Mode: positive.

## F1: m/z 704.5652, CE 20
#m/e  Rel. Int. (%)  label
184.0739  100  C5H15NO4P+
185.0760  5
701.5632  3
702.5646  5
Assignment: C39H79NO7P+; most likely C39H78NO7P as [M+H]+. No structure assigned. Class: Glycerophospholipids. A better scan would help confirm this. Estimated probability 0.82. It comes off at 506 s.

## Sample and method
Organism: Homo sapiens
Mass spectrometer: Bruker Impact II QqTOF
Preparation in this study: Serum extracted with methanol and methyl tert-butyl ether, polar phase reconstituted in acetonitrile/water; HILIC (SeQuant ZIC-pHILIC) LC-MS/MS on Bruker Impact II QqTOF, data-dependent acquisition, positive mode.
Study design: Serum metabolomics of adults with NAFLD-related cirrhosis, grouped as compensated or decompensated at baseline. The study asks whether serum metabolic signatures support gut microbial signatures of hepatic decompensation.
Clinical group: compensated NAFLD-related cirrhosis
Material: serum
Method: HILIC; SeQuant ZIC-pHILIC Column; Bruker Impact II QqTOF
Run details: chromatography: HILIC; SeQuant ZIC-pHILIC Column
Study: Cirrhosis-related metabolomics study
